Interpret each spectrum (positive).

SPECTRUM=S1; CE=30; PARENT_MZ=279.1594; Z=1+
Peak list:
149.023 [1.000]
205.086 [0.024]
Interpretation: Tentatively Dibutyl phthalate, CCCCOC(=O)c1ccccc1C(=O)OCCCC or a related isomer (C16H22O4, [M+H]+). Class: Benzene and substituted derivatives. tR 2.6 min.
Chance of each structure for C16H22O4 [M+H]+: Dibutyl phthalate, CCCCOC(=O)c1ccccc1C(=O)OCCCC 44% | Diisobutyl phthalate, CC(C)COC(=O)c1ccccc1C(=O)OCC(C)C 6% | Octyl hydrogen phthalate, CCCCCCCCOC(=O)c1ccccc1C(=O)O 5% | something else 45%

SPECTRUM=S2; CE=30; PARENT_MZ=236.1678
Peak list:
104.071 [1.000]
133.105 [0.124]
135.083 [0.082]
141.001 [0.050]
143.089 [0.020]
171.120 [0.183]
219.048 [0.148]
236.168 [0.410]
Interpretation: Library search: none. Tentative formulas, best first: C11H26NO2S+ (63% of fragment height). Low-mass fragments fit 104.071 C4H10NO2+. tR 2.3 min.

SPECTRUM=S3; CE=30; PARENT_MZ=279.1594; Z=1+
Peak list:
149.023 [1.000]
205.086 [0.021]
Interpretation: Tentatively Dibutyl phthalate, CCCCOC(=O)c1ccccc1C(=O)OCCCC or a related isomer (C16H22O4, [M+H]+). tR 2.6 min.
Chance of each structure for C16H22O4 [M+H]+: Dibutyl phthalate, CCCCOC(=O)c1ccccc1C(=O)OCCCC 44% | Diisobutyl phthalate, CC(C)COC(=O)c1ccccc1C(=O)OCC(C)C 6% | Octyl hydrogen phthalate, CCCCCCCCOC(=O)c1ccccc1C(=O)O 5% | something else 45%

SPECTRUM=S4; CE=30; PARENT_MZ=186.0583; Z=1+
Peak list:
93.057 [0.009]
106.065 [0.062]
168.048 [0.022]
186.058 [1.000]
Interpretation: Tentative composition C8H12NO2S+. This spectrum alone may not be enough to confirm it. tR 2.3 min.

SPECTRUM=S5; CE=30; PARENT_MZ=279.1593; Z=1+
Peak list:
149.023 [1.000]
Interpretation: Tentatively Dibutyl phthalate, CCCCOC(=O)c1ccccc1C(=O)OCCCC or a related isomer (C16H22O4, [M+H]+). tR 2.4 min.
Chance of each structure for C16H22O4 [M+H]+: Dibutyl phthalate, CCCCOC(=O)c1ccccc1C(=O)OCCCC 44% | Diisobutyl phthalate, CC(C)COC(=O)c1ccccc1C(=O)OCC(C)C 6% | Octyl hydrogen phthalate, CCCCCCCCOC(=O)c1ccccc1C(=O)O 6% | something else 44%

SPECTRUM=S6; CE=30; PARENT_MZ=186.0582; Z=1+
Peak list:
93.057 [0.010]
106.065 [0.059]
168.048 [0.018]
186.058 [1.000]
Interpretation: Tentative composition C8H12NO2S+. This spectrum alone may not be enough to confirm it. tR 2.4 min.

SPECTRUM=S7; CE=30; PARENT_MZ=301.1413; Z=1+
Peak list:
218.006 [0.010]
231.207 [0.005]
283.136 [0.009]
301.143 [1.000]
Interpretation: The ion is C16H22NaO4+. This ion alone may not settle the call. tR 2.4 min.

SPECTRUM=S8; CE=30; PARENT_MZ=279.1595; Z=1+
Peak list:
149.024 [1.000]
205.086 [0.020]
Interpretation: Tentatively Dibutyl phthalate, CCCCOC(=O)c1ccccc1C(=O)OCCCC or a related isomer (C16H22O4, [M+H]+). tR 2.3 min.
Chance of each structure for C16H22O4 [M+H]+: Dibutyl phthalate, CCCCOC(=O)c1ccccc1C(=O)OCCCC 44% | Diisobutyl phthalate, CC(C)COC(=O)c1ccccc1C(=O)OCC(C)C 5% | Octyl hydrogen phthalate, CCCCCCCCOC(=O)c1ccccc1C(=O)O 4% | something else 47%

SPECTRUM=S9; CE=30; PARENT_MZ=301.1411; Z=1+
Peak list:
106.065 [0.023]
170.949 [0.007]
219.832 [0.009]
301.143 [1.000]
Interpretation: The ion is C16H22NaO4+. This ion alone may not settle the call. tR 2.3 min.

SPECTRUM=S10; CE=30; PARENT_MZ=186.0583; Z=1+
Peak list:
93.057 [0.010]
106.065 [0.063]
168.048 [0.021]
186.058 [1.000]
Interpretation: Tentative composition C8H12NO2S+. This spectrum alone may not be enough to confirm it. tR 2.6 min.

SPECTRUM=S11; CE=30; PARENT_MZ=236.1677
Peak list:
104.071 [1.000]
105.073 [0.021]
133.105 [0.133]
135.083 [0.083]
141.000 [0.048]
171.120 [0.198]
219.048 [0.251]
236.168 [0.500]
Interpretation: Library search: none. Tentative formulas, best first: C11H26NO2S+ (62% of fragment height). Low-mass fragments fit 104.071 C4H10NO2+. tR 2.4 min.

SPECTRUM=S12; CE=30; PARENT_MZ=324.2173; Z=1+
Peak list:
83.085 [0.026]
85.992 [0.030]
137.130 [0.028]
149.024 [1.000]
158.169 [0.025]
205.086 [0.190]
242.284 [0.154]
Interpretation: The ion is C18H30NO4+. This scan alone may not settle the call. tR 2.3 min.

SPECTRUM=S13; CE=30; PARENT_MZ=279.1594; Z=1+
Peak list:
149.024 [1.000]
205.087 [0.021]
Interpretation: Tentatively Dibutyl phthalate, CCCCOC(=O)c1ccccc1C(=O)OCCCC or a related isomer (C16H22O4, [M+H]+). Class: Benzene and substituted derivatives. tR 2.4 min.
Chance of each structure for C16H22O4 [M+H]+: Dibutyl phthalate, CCCCOC(=O)c1ccccc1C(=O)OCCCC 44% | Diisobutyl phthalate, CC(C)COC(=O)c1ccccc1C(=O)OCC(C)C 5% | Octyl hydrogen phthalate, CCCCCCCCOC(=O)c1ccccc1C(=O)O 4% | something else 47%

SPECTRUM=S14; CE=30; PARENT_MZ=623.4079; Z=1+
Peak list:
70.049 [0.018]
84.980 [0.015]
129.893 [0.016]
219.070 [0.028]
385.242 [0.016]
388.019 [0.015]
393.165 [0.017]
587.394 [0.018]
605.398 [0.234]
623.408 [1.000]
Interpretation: Tentative composition C40H56NaO4+. This scan alone may not settle the call. tR 2.3 min.

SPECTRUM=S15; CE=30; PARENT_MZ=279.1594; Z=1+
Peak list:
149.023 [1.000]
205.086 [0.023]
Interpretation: Tentatively Dibutyl phthalate, CCCCOC(=O)c1ccccc1C(=O)OCCCC or a related isomer (C16H22O4, [M+H]+). tR 2.3 min.
Chance of each structure for C16H22O4 [M+H]+: Dibutyl phthalate, CCCCOC(=O)c1ccccc1C(=O)OCCCC 44% | Diisobutyl phthalate, CC(C)COC(=O)c1ccccc1C(=O)OCC(C)C 7% | Octyl hydrogen phthalate, CCCCCCCCOC(=O)c1ccccc1C(=O)O 5% | something else 44%

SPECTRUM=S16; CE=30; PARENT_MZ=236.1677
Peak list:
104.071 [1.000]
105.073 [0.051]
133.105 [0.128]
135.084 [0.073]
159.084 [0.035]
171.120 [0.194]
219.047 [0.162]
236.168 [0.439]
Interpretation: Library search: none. Tentative formulas, best first: C11H26NO2S+ (82% of fragment height). Low-mass fragments fit 104.071 C4H10NO2+. tR 2.6 min.

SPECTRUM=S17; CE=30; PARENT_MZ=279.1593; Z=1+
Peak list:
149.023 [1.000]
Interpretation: C16H23O4+; most likely C16H22O4 as [M+H]+. No structure assigned. tR 2.5 min.
Chance of each structure for C16H22O4 [M+H]+: Dibutyl phthalate, CCCCOC(=O)c1ccccc1C(=O)OCCCC 39% | Octyl hydrogen phthalate, CCCCCCCCOC(=O)c1ccccc1C(=O)O 3% | Diisobutyl phthalate, CC(C)COC(=O)c1ccccc1C(=O)OCC(C)C 3% | something else 55%

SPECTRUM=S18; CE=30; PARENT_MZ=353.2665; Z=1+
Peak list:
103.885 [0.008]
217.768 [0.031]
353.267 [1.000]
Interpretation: The ion is C19H38NaO4+. This ion alone may not settle the call. tR 2.6 min.

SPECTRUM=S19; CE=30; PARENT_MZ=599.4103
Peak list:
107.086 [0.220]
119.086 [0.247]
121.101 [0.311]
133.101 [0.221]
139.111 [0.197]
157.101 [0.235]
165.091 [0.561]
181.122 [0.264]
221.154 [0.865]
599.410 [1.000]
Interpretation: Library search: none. Formula: undetermined. Low-mass fragments fit 157.101 C12H13+, 133.101 C10H13+, 119.086 C9H11+. tR 2.2 min.

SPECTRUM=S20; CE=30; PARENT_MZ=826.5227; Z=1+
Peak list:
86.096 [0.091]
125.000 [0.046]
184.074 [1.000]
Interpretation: Tentative composition C44H77NO11P+. This ion alone may not settle the call. tR 2.5 min.

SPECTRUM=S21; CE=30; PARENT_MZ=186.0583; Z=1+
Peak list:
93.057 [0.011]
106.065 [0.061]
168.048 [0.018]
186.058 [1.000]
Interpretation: Tentative composition C8H12NO2S+. This spectrum alone may not be enough to confirm it. tR 2.5 min.

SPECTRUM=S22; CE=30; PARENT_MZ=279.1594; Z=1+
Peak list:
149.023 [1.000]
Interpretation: Tentatively Dibutyl phthalate, CCCCOC(=O)c1ccccc1C(=O)OCCCC or a related isomer (C16H22O4, [M+H]+). Class: Benzene and substituted derivatives. tR 2.4 min.
Chance of each structure for C16H22O4 [M+H]+: Dibutyl phthalate, CCCCOC(=O)c1ccccc1C(=O)OCCCC 44% | Octyl hydrogen phthalate, CCCCCCCCOC(=O)c1ccccc1C(=O)O 5% | Diisobutyl phthalate, CC(C)COC(=O)c1ccccc1C(=O)OCC(C)C 5% | something else 46%

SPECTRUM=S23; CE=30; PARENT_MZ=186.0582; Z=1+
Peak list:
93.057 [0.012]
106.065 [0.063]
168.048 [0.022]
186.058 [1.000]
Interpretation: Tentative composition C8H12NO2S+. This spectrum alone may not be enough to confirm it. tR 2.6 min.

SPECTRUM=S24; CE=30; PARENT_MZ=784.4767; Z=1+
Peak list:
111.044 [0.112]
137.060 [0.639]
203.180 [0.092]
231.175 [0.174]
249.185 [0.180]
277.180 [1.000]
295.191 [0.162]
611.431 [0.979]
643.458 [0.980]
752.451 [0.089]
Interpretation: Tentative composition C41H71NO11P+. Class: Glycerophospholipids. This ion alone may not settle the call. tR 2.6 min.

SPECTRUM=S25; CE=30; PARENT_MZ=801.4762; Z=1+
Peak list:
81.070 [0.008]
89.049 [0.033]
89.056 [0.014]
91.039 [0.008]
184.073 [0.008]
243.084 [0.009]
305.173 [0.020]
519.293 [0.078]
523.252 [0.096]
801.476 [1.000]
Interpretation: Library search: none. Formula: undetermined. Low-mass fragments fit 91.039 C3H7O3+, 81.070 C6H9+. tR 2.6 min.

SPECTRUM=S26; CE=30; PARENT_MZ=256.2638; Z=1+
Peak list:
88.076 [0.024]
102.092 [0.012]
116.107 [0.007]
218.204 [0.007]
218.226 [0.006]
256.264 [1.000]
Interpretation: [M+H]+ of C16H33NO; probably Palmitamide, CCCCCCCCCCCCCCCC(N)=O or a near isomer. tR 2.3 min.
Chance of each structure for C16H33NO [M+H]+: Palmitamide, CCCCCCCCCCCCCCCC(N)=O 32% | something else 68%

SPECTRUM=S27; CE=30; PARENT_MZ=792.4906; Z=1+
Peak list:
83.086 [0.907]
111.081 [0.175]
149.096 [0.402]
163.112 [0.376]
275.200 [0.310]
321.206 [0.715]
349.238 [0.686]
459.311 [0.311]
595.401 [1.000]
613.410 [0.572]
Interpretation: C43H70NO12+; most likely C43H66O12 as [M+NH4]+. No structure assigned. tR 2.2 min.
Chance of each structure for C43H66O12 [M+NH4]+: arabidopside A, CCC=CCC1C(=O)C=CC1CCCCCCCC(=O)OCC(COC1OC(CO)C(O)C(O)C1O)OC(=O)CCCCCC1C=CC(=O)C1CC=CCC 40% | CCC1(C2OC(C3OC(O)(CO)C(C)CC3C)CC2C)CCC(C2(C)CCC3(CC(OC(=O)c4ccccc4)C(C)C(C(C)C(OC)C(C)C(=O)O)O3)O2)O1 3% | CCC1(C2OC(C3OC(O)(COC(=O)c4ccccc4)C(C)CC3C)CC2C)CCC(C2(C)CCC3(CC(O)C(C)C(C(C)C(OC)C(C)C(=O)O)O3)O2)O1 3% | something else 54%

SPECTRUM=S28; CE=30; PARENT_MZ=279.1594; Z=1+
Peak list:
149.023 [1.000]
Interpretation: C16H23O4+; most likely C16H22O4 as [M+H]+. No structure assigned. tR 2.5 min.
Chance of each structure for C16H22O4 [M+H]+: Dibutyl phthalate, CCCCOC(=O)c1ccccc1C(=O)OCCCC 44% | Diisobutyl phthalate, CC(C)COC(=O)c1ccccc1C(=O)OCC(C)C 4% | Octyl hydrogen phthalate, CCCCCCCCOC(=O)c1ccccc1C(=O)O 4% | something else 48%

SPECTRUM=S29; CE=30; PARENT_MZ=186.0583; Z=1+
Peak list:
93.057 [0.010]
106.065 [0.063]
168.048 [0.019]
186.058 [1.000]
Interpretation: Tentative composition C8H12NO2S+. This spectrum alone may not be enough to confirm it. tR 2.5 min.

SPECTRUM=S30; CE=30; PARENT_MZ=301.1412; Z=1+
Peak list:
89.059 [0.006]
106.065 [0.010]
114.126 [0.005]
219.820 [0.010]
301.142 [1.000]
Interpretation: The ion is C16H22NaO4+. This ion alone may not settle the call. tR 2.3 min.

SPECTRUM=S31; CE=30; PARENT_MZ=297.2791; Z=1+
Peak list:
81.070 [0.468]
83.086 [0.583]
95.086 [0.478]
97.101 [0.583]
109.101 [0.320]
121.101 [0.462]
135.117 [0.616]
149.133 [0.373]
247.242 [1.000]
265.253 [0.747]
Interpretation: C19H37O2+; most likely C19H36O2 as [M+H]+. No structure assigned. Class: Fatty Acyls. tR 2.4 min.

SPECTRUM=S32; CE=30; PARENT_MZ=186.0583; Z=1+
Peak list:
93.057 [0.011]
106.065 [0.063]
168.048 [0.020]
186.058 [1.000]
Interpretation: Tentative composition C8H12NO2S+. This spectrum alone may not be enough to confirm it. tR 2.3 min.

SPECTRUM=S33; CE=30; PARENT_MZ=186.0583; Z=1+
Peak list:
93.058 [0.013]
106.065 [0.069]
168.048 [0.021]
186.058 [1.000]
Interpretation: Tentative composition C8H12NO2S+. This spectrum alone may not be enough to confirm it. tR 2.5 min.

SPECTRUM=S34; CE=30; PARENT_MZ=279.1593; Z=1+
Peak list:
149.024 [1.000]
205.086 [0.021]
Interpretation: Tentatively Dibutyl phthalate, CCCCOC(=O)c1ccccc1C(=O)OCCCC or a related isomer (C16H22O4, [M+H]+). tR 2.3 min.
Chance of each structure for C16H22O4 [M+H]+: Dibutyl phthalate, CCCCOC(=O)c1ccccc1C(=O)OCCCC 44% | Diisobutyl phthalate, CC(C)COC(=O)c1ccccc1C(=O)OCC(C)C 7% | Octyl hydrogen phthalate, CCCCCCCCOC(=O)c1ccccc1C(=O)O 5% | something else 44%

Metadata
Source: Arabidopsis thaliana
Instrument: Thermo Q Exactive HF hybrid Orbitrap
Sample: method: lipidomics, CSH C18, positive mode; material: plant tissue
Project: Arabidopsis Nit1 knockout metabolomics
